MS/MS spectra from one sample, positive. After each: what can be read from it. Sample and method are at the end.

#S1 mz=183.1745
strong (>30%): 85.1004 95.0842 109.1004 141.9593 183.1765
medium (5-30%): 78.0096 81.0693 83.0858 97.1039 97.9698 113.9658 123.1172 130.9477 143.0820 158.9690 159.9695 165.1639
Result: The ion is C12H23O+. This ion alone may not settle the call. Eluted at 6.4 min.
Peak assignments: 81.0693 C6H9+ loss of C6H14O; 83.0858 C6H11+ loss of C6H12O; 85.1004 C6H13+ loss of C6H10O; 109.1004 C8H13+ loss of C4H10O; 123.1172 C9H15+ loss of C3H8O; 165.1639 C12H21+ loss of H2O

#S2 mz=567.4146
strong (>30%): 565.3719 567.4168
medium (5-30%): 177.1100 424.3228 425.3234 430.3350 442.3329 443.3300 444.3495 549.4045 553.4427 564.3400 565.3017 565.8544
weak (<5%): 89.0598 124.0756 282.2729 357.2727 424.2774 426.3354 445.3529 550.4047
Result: Ion formula probably C35H55N2O4+. A better scan would help confirm this. Eluted at 6.7 min.

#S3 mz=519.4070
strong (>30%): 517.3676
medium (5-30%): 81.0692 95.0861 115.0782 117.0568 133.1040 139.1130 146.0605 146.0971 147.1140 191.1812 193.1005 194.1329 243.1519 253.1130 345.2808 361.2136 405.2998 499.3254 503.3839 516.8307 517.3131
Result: Fragments with one fitting formula: 95.0861 C7H11+, 81.0692 C6H9+. No confident formula. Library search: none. Eluted at 6.7 min.

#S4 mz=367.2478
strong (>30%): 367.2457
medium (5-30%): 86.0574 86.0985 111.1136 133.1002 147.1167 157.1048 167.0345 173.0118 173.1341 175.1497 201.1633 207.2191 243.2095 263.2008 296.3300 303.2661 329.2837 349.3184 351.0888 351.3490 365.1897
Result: Ion formula probably C21H35O5+. Eluted at 7.0 min.

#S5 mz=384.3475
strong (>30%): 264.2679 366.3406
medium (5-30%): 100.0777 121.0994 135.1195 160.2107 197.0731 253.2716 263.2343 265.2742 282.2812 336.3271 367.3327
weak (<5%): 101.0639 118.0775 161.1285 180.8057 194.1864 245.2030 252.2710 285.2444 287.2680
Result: Ion formula probably C23H46NO3+. This ion alone may not settle the call. Eluted at 7.1 min.
Peak assignments: 264.2679 C18H34N+ loss of C5H12O3; 336.3271 C22H42NO+ loss of CH4O2

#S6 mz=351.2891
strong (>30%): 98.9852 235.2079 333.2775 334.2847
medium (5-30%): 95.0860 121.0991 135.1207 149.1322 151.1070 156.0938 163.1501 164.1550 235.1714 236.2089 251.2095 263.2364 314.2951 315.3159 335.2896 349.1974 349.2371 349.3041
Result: Ion formula probably C22H39O3+. Eluted at 7.2 min.

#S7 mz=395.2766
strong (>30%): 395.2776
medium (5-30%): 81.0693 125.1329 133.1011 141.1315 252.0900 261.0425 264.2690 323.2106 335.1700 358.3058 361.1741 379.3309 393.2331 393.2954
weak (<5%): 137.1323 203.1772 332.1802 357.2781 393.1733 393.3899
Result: Fragments with one fitting formula: 137.1323 C10H17+, 133.1011 C10H13+, 125.1329 C9H17+, 81.0693 C6H9+. No confident formula. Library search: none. Eluted at 7.6 min.

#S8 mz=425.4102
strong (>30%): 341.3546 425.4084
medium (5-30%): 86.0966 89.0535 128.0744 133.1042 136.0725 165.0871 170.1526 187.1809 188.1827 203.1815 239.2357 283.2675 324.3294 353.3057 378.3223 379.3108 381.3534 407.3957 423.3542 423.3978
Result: Fragments with one fitting formula: 86.0966 C5H12N+. Often a marker: 86.0966 (leucine or isoleucine immonium); isomers are possible. No confident formula. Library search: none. Eluted at 7.6 min.

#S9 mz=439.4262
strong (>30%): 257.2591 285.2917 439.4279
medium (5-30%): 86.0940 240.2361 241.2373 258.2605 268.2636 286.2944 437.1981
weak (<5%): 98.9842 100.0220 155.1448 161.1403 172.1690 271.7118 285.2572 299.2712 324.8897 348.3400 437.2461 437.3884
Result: Likely formula C27H54N2O2 ([M+H]+, ion C27H55N2O2+). Eluted at 7.6 min.

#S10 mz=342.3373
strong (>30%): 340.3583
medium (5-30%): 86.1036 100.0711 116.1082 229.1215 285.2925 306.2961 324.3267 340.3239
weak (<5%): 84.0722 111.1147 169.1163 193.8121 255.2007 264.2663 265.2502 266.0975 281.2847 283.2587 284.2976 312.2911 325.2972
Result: Ion formula probably C21H44NO2+. Much of the strong signal is not assigned to this ion. Eluted at 7.8 min.

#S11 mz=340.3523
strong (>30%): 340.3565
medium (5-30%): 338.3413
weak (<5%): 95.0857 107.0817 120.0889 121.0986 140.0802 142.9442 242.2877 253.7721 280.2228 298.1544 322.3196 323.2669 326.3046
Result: Fragments with one fitting formula: 107.0817 C3H11N2O2+, 95.0857 C7H11+. No confident formula. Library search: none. Eluted at 7.8 min.

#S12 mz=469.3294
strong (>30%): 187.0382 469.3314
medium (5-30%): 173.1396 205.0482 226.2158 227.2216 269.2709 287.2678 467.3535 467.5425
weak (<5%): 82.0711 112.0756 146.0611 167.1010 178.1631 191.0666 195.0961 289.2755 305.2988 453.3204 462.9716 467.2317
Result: Ion formula probably C28H46NaO4+. A better scan would help confirm this. Eluted at 7.9 min.

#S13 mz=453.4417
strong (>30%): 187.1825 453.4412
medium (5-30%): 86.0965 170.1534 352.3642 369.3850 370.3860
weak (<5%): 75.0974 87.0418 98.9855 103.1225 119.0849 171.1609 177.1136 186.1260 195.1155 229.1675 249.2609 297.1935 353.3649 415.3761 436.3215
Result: The ion is C28H57N2O2+. A better scan would help confirm this. Eluted at 8.1 min.

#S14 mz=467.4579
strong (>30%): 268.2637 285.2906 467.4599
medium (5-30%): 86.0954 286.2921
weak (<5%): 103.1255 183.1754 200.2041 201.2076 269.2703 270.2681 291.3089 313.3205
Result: Ranked ion formulas (unconfirmed): C29H59N2O2+ (score 0.36, explains 42%). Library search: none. Eluted at 8.1 min.

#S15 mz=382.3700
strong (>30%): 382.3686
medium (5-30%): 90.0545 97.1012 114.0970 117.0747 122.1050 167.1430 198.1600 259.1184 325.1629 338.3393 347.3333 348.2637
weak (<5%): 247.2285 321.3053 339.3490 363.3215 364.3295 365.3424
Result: Ion formula probably C24H48NO2+. A better scan would help confirm this. Eluted at 8.1 min.

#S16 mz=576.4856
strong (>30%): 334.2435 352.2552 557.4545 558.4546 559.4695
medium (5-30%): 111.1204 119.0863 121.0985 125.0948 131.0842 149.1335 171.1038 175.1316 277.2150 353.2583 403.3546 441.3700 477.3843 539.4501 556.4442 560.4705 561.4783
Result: No confident formula. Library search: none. Eluted at 8.5 min.

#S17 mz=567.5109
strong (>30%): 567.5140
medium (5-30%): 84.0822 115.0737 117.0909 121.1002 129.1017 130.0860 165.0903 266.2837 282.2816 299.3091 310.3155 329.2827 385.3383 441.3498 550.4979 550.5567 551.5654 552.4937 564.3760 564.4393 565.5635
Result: Fragments with one fitting formula: 130.0860 C6H12NO2+, 117.0909 C6H13O2+. No confident formula. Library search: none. Eluted at 8.7 min.

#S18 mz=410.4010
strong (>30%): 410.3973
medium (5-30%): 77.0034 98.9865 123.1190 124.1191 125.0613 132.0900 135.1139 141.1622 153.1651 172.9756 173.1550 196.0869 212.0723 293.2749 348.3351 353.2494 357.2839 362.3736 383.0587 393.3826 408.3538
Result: Ion formula probably C26H52NO2+. A better scan would help confirm this. Eluted at 8.7 min.

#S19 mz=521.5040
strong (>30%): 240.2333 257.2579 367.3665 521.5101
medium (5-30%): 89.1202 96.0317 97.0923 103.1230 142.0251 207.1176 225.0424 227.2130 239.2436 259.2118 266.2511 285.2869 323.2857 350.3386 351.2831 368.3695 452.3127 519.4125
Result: Fragments with one fitting formula: 103.1230 C5H15N2+. No confident formula. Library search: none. Eluted at 8.7 min.

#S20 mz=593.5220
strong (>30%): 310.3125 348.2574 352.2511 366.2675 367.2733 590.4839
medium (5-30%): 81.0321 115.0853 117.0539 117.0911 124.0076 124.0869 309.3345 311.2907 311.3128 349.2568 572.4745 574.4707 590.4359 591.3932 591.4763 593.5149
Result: Fragments with one fitting formula: 124.0869 C6H10N3+, 117.0911 C6H13O2+, 117.0539 C5H9O3+. No confident formula. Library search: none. Eluted at 8.8 min.

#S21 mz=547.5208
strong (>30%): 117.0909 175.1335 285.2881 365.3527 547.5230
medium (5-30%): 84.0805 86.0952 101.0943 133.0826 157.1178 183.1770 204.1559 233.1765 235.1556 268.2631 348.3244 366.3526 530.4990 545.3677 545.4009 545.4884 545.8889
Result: Fragments with one fitting formula: 117.0909 C6H13O2+, 84.0805 C5H10N+. No confident formula. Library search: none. Eluted at 8.8 min.

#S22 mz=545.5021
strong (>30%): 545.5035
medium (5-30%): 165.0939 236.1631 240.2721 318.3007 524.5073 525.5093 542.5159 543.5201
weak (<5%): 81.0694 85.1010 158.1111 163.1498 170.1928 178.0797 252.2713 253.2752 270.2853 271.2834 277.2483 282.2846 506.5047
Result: Ion formula probably C33H66N2NaO2+. This ion alone may not settle the call. Eluted at 9.2 min.

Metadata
Species: Homo sapiens
MS platform: maXis
Study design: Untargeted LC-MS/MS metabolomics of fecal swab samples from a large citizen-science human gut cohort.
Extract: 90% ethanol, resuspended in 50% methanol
Material: feces
Clinical group: unhealthy (not otherwise specified)
Dataset: AmericanGut3K dataset
